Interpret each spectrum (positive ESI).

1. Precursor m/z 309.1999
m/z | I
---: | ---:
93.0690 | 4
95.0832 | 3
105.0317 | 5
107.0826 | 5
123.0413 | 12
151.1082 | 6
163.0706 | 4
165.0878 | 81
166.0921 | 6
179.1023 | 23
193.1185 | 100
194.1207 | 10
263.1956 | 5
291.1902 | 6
Ranked ion formulas (unconfirmed): C13H29N2O6+ (82% of fragment height). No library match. Retention time: 384 s.

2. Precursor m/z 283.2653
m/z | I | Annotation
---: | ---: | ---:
69.0711 | 25 | C5H9+
79.0557 | 33 | C6H7+
81.0713 | 59 | C6H9+
83.0866 | 67 | C6H11+
93.0706 | 66 | C7H9+
95.0864 | 66 | C7H11+
97.0650 | 48 | C6H9O+
97.1019 | 82 | C7H13+
107.0861 | 72 | C8H11+
109.1018 | 41 | C8H13+
111.0820 | 34 | C7H11O+
121.1019 | 63 | C9H13+
125.0965 | 32 | C8H13O+
135.1181 | 100 | C10H15+
139.1135 | 30 | 
149.1339 | 62 | C11H17+
153.1285 | 27 | C10H17O+
163.1494 | 47 | 
Likely formula C18H34O2 ([M+H]+, ion C18H35O2+). This scan alone may not settle the call. (p = 0.79). Retention time: 429 s.

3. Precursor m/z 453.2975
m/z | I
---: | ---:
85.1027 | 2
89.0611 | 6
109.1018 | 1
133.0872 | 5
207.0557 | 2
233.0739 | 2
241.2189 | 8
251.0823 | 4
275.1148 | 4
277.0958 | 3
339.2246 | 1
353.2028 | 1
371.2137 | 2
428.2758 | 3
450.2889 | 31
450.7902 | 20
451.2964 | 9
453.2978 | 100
Tentative composition C27H42NaO4+. This ion alone may not settle the call. Retention time: 426 s.

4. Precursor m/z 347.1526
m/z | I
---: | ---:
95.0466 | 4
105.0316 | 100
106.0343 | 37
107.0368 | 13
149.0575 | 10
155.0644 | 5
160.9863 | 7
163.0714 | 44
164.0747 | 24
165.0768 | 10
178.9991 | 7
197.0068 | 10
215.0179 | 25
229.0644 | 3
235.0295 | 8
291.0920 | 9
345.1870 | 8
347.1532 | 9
Tentative composition C19H23O6+. The call may need more than this one scan. Much of the strong signal is not assigned to this ion. Retention time: 392 s.

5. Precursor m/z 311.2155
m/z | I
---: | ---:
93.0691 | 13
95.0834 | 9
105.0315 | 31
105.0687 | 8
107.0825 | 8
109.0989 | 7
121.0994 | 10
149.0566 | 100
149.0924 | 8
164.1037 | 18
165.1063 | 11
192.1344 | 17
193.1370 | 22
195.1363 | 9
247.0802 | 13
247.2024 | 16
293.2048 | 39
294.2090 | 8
Losses from the precursor: H2O to 293.2048. Formula: undetermined. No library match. Retention time: 376 s.

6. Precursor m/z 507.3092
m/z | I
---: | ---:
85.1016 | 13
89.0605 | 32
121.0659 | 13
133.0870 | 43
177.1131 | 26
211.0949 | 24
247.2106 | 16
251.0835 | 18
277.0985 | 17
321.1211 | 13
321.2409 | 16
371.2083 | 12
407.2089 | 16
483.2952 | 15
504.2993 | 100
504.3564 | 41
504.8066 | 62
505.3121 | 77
By mass alone: 89.0605 C4H9O2+, 85.1016 C6H13+. Commonly read as 89.0605 (polyethylene glycol unit), though other structures fit. Formula: undetermined. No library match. Retention time: 423 s.

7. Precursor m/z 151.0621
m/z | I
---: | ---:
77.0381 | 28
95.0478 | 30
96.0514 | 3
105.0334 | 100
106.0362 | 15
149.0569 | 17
Likely formula C6H6N4O ([M+H]+, ion C6H7N4O+). This scan alone may not settle the call. (p = 0.81). Retention time: 360 s.

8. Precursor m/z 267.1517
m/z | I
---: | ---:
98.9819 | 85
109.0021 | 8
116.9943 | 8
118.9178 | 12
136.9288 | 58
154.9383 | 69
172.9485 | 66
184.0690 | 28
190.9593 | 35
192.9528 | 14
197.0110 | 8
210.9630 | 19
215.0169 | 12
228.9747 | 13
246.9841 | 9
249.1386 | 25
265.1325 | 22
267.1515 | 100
Losses from the precursor: H2O to 249.1386. Formula: undetermined. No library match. Retention time: 387 s.

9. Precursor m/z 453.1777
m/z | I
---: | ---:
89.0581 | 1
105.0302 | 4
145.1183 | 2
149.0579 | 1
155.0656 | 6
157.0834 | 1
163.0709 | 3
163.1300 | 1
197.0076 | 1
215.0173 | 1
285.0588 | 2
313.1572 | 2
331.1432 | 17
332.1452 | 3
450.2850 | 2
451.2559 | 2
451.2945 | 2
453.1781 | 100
By mass alone: 89.0581 C4H9O2+. Ranked ion formulas (unconfirmed): C23H25N4O6+ (79% of fragment height). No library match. Retention time: 400 s.

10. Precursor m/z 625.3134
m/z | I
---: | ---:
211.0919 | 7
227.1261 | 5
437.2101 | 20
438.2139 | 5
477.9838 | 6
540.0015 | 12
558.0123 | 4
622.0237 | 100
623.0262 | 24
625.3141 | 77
Tentative composition C30H50NaO12+. This scan alone may not settle the call. Much of the strong signal is not assigned to this ion. Retention time: 346 s.

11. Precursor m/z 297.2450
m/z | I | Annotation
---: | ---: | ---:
67.0560 | 10 | 
79.0556 | 8 | C6H7+
81.0707 | 31 | C6H9+
93.0709 | 12 | C7H9+
95.0864 | 46 | C7H11+
107.0864 | 12 | C8H11+
109.1023 | 30 | C8H13+
121.1021 | 13 | C9H13+
127.1124 | 7 | C8H15O+
135.1178 | 16 | C10H15+
155.1441 | 21 | C10H19O+
169.1235 | 73 | C10H17O2+
169.1601 | 34 | C11H21O+
170.1275 | 8 | 
183.1396 | 100 | C11H19O2+
184.1426 | 9 | 
251.2395 | 19 | 
279.2349 | 7 | 
Tentative composition C18H33O3+. (p = 0.90). Retention time: 421 s.

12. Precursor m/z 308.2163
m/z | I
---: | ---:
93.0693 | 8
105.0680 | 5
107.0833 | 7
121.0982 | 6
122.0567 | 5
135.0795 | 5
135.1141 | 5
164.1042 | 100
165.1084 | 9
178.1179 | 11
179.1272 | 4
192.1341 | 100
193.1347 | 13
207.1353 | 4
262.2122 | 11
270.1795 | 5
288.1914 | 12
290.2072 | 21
Losses from the precursor: H2O to 290.2072, CH2O2 to 262.2122. Formula: undetermined. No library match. Retention time: 379 s.

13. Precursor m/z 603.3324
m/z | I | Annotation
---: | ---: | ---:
97.0998 | 9 | C7H13+
125.0948 | 31 | C8H13O+
153.0899 | 13 | C9H13O2+
171.1000 | 28 | C9H15O3+
189.1101 | 48 | C9H17O4+
227.1253 | 100 | C12H19O4+
228.1286 | 16 | 
245.1364 | 11 | C12H21O5+
365.1307 | 7 | 
379.2084 | 11 | C21H31O6+
397.2186 | 68 | C21H33O7+
398.2218 | 17 | 
415.2289 | 65 | C21H35O8+
416.2319 | 16 | 
549.2999 | 8 | C30H45O9+
567.3121 | 17 | C30H47O10+
585.3214 | 16 | C30H49O11+
586.3240 | 6 | 
Tentative composition C30H51O12+. Retention time: 348 s.

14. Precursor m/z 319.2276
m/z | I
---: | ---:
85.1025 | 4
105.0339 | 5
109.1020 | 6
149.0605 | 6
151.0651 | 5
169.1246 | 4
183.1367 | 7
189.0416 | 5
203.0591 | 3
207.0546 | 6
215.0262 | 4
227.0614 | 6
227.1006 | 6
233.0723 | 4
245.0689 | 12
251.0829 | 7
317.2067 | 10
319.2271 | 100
Tentative composition C18H32NaO3+. This ion alone may not settle the call. Retention time: 421 s.

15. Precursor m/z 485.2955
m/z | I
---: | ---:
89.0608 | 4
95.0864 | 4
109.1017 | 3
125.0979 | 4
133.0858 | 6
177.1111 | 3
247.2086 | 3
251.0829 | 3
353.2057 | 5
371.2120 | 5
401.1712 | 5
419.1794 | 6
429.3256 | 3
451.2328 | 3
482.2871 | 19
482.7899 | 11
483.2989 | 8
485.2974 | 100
By mass alone: 109.1017 C8H13+, 95.0864 C7H11+, 89.0608 C4H9O2+. Commonly read as 89.0608 (polyethylene glycol unit), though other structures fit. Formula: undetermined. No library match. Retention time: 423 s.

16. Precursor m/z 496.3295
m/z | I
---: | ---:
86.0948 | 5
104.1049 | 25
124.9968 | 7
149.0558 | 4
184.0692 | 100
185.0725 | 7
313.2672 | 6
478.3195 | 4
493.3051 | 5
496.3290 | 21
By mass alone: 104.1049 C5H14NO+, 86.0948 C5H12N+. Commonly read as 104.1049 (choline), though other structures fit. Formula: undetermined. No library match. Retention time: 387 s.

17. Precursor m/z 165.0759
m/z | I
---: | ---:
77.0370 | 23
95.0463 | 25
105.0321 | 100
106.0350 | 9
Ranked ion formulas (unconfirmed): C7H9N4O+ (74% of fragment height). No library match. Retention time: 407 s.

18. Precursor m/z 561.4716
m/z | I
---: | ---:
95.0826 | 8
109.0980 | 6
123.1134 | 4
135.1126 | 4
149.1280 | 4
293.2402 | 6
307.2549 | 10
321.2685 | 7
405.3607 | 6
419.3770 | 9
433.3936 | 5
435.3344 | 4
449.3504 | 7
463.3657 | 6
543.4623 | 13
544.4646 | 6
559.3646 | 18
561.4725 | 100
Losses from the precursor: H2O to 543.4623. Formula: undetermined. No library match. Retention time: 408 s.

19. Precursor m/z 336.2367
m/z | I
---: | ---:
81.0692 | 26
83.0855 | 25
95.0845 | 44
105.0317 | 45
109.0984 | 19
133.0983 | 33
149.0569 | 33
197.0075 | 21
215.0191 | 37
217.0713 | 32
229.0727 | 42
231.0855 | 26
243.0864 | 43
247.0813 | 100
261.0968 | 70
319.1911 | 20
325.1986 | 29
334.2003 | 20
By mass alone: 83.0855 C6H11+. Formula: undetermined. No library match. Retention time: 372 s.

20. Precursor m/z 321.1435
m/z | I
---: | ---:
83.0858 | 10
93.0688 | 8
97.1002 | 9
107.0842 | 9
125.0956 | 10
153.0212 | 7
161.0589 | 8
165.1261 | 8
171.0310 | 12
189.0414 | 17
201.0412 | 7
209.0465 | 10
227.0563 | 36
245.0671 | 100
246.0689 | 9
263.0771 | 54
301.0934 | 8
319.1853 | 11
By mass alone: 97.1002 C7H13+, 83.0858 C6H11+. Ranked ion formulas (unconfirmed): C16H21N2O5+ (84% of fragment height). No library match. Retention time: 348 s.

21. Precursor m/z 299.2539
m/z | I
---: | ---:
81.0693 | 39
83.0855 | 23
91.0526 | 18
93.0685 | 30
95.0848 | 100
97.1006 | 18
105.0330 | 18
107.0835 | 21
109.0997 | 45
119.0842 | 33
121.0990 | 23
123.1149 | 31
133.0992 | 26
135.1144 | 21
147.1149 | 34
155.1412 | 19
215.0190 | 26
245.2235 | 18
Losses from the precursor: 3 H2O to 245.2235. By mass alone: 97.1006 C7H13+, 83.0855 C6H11+. Formula: undetermined. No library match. Retention time: 364 s.

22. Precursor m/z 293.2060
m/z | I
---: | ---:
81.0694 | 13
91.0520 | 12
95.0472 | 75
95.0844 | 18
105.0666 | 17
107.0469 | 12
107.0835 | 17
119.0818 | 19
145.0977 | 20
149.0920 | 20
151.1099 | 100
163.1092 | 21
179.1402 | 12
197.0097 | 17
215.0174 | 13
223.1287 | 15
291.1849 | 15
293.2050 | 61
Ranked ion formulas (unconfirmed): C13H29N2O5+ (79% of fragment height). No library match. Retention time: 373 s.

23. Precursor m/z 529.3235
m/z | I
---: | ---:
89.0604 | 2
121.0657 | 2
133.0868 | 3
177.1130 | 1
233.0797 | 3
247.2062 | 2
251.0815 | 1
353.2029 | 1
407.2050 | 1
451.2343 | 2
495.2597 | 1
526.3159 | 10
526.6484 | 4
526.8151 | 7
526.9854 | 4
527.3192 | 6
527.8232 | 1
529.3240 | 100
Tentative composition C26H51NaO7P+. This ion alone may not settle the call. Retention time: 422 s.

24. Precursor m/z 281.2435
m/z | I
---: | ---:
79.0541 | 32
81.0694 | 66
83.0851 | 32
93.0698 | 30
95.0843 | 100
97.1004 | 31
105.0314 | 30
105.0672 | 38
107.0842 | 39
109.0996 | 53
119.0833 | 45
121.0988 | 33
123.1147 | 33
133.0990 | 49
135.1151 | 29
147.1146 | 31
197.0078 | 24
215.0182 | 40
By mass alone: 97.1004 C7H13+. Formula: undetermined. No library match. Retention time: 364 s.

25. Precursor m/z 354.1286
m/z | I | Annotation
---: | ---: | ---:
105.0307 | 100 | C5H6NaO+
106.0336 | 8 | 
163.0710 | 38 | C8H12NaO2+
199.0384 | 7 | 
200.0430 | 4 | 
239.0693 | 3 | 
303.0613 | 4 | 
Tentative composition C18H21NNaO5+. This ion alone may not settle the call. (p = 0.89). Retention time: 404 s.

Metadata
Species: Homo sapiens
Mass spectrometer: impact
Run details: material: Stool; method: C18 RP-UHPLC, positive mode, Bruker Maxis Impact
Dataset: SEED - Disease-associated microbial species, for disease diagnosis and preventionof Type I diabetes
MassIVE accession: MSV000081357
